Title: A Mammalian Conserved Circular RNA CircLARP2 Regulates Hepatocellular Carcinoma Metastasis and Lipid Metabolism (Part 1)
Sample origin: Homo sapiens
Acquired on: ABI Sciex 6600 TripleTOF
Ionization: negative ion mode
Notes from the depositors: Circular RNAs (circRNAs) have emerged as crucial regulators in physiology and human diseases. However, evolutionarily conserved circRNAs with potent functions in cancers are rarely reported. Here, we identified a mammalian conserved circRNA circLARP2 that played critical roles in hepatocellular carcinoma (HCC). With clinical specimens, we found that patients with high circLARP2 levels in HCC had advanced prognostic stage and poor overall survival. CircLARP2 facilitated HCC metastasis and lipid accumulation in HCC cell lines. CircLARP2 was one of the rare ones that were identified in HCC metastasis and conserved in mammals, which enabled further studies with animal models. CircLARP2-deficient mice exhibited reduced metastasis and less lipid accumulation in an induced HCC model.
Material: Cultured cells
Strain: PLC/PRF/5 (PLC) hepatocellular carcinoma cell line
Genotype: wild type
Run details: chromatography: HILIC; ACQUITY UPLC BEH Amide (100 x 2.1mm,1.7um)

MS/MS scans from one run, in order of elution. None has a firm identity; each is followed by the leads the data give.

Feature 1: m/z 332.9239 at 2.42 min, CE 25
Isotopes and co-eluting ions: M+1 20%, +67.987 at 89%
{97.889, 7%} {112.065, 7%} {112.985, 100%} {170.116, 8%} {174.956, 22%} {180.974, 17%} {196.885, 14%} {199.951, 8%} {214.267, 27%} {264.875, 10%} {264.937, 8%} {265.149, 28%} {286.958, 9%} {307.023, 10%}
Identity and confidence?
Likely inorganic or metal-containing ion. A better scan would help confirm this. Estimated probability 0.78.

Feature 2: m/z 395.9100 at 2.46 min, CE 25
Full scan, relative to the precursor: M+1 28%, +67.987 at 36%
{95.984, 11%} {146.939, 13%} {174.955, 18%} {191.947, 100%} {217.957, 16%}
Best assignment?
Likely inorganic or metal-containing ion. Estimated probability 0.65.

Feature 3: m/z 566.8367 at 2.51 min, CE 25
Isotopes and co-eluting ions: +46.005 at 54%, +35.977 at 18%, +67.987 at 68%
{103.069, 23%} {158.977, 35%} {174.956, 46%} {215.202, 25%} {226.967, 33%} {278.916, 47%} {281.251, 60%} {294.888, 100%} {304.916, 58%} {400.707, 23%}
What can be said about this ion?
Likely inorganic or metal-containing ion. Estimated probability 0.80.

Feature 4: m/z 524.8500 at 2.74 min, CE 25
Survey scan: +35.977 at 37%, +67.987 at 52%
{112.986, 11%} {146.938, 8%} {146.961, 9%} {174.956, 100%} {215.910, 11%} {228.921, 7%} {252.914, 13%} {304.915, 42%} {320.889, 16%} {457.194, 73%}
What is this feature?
Likely inorganic or metal-containing ion. Estimated probability 0.80.

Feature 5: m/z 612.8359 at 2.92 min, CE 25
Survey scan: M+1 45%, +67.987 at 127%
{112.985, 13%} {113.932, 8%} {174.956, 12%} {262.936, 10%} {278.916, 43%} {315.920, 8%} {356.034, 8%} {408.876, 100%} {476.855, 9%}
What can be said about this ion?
Likely inorganic or metal-containing ion. Estimated probability 0.80.

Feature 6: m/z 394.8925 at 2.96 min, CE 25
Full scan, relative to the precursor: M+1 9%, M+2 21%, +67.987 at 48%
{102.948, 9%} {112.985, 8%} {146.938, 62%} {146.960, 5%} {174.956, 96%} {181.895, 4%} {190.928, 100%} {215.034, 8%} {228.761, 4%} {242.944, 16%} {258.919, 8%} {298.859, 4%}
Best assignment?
Likely inorganic or metal-containing ion. Estimated probability 0.80.

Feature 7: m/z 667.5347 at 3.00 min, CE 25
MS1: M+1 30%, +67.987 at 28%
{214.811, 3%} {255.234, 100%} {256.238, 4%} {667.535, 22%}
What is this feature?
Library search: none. Tentative formulas, best first: C43H71O5-, score 0.08.

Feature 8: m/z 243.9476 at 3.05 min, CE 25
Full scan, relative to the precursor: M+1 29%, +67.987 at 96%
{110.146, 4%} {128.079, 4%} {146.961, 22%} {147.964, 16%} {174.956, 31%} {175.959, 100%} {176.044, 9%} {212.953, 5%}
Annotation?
Likely inorganic or metal-containing ion. Estimated probability 0.80.

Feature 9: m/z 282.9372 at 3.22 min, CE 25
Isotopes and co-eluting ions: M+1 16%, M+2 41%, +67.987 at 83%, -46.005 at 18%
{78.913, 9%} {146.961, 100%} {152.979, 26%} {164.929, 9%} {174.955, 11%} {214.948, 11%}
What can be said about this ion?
Likely inorganic or metal-containing ion. Estimated probability 0.80.

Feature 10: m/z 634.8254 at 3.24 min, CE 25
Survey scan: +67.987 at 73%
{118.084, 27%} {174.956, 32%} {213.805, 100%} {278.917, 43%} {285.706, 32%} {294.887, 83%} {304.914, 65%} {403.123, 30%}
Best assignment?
Likely inorganic or metal-containing ion. Estimated probability 0.65.

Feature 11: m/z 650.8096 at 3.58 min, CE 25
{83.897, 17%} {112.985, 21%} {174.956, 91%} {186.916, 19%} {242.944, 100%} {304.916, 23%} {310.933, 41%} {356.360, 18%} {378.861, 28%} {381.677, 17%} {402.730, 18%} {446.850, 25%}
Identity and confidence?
Likely inorganic or metal-containing ion. Estimated probability 0.80. The spectrum may be mixed.

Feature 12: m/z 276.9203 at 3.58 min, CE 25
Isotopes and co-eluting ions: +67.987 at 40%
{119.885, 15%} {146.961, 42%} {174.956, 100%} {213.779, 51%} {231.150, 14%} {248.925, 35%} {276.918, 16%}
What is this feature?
Likely inorganic or metal-containing ion. Estimated probability 0.80.

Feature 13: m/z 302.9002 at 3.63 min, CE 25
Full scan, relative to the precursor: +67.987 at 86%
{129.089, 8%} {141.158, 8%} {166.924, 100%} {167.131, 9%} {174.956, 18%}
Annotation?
Likely inorganic or metal-containing ion. Estimated probability 0.65.

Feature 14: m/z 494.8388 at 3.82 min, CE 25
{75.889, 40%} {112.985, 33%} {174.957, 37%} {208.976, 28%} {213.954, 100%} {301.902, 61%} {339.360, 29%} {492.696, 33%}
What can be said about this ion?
Likely inorganic or metal-containing ion. Estimated probability 0.65.

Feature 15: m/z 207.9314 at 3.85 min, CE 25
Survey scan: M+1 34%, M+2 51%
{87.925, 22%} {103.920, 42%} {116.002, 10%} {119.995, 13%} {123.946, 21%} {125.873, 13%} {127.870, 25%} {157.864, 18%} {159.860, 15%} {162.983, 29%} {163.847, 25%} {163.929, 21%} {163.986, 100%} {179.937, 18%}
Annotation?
Likely inorganic or metal-containing ion. Estimated probability 0.80.

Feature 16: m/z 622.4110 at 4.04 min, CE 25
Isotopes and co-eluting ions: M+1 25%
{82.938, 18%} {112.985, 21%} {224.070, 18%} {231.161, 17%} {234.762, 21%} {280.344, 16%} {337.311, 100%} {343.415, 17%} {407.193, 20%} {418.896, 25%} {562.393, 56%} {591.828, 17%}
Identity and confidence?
Tentatively the lipid LPC 22:1 (C30H60NO7P, [M+HCOO]-).

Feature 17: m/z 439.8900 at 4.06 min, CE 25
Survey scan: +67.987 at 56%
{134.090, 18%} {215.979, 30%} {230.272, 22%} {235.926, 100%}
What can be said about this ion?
Likely inorganic or metal-containing ion. Estimated probability 0.65.

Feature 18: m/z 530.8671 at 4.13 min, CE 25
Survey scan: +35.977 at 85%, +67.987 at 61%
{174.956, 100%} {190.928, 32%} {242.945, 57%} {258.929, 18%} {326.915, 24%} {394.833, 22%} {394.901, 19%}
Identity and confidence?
Likely inorganic or metal-containing ion. Estimated probability 0.80.

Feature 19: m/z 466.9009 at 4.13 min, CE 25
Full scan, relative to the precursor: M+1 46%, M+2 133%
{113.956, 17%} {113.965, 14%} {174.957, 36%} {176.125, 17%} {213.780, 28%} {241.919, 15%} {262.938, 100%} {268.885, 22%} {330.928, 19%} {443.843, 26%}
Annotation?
Likely inorganic or metal-containing ion. Estimated probability 0.80.

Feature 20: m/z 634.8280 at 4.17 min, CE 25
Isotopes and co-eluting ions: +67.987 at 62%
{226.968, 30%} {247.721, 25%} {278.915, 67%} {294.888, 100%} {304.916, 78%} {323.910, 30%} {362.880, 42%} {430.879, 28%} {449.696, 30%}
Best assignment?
Likely inorganic or metal-containing ion. Estimated probability 0.80.

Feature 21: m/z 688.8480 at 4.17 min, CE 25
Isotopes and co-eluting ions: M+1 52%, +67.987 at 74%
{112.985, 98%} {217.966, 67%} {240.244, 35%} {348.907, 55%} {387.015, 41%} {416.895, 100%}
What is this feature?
Likely inorganic or metal-containing ion. Estimated probability 0.65.

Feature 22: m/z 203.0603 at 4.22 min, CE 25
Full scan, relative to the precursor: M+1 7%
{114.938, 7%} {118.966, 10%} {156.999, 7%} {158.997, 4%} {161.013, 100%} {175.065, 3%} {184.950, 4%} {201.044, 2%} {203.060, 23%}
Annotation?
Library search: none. Tentative formulas, best first: C7H12N2O3P-, score 0.10. Losses from the precursor: C3H6 to 161.013.

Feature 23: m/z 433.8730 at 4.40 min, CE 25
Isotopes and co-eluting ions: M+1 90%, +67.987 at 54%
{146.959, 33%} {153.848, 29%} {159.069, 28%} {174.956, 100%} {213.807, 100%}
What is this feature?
Likely inorganic or metal-containing ion. Estimated probability 0.65.

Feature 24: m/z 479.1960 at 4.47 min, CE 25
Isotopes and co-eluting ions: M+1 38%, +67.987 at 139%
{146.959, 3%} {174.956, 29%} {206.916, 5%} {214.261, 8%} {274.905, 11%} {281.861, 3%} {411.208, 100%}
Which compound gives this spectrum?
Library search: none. Tentative formulas, best first: C21H35O10S-, score 0.08.

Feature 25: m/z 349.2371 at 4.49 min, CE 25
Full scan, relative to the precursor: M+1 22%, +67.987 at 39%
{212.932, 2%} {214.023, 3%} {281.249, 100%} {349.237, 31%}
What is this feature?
Tentatively the lipid FA 18:1 (C18H34O2, [M-H+HCOONa]-). This ion alone may not settle the call. Estimated probability 0.62.
Annotated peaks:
- 281.249 C18H33O2- (loss of CHNaO2)
- 349.237 C19H34NaO4- (precursor)

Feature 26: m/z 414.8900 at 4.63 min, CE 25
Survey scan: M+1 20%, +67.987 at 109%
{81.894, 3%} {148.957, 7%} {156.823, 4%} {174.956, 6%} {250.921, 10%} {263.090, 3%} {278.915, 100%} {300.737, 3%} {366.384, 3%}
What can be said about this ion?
Likely inorganic or metal-containing ion. Estimated probability 0.80.

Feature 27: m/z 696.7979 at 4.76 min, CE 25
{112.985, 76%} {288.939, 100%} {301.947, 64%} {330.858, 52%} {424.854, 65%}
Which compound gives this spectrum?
Likely inorganic or metal-containing ion. Estimated probability 0.65.

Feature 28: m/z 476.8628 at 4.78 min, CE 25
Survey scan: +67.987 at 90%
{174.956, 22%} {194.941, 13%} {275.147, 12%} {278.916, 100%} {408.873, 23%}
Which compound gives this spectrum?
Likely inorganic or metal-containing ion. Estimated probability 0.80.

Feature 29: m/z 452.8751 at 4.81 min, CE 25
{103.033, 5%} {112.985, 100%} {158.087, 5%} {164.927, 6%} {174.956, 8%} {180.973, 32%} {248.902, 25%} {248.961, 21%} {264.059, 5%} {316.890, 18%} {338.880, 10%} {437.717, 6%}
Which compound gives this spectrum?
Likely inorganic or metal-containing ion. Estimated probability 0.80. The spectrum may be mixed.
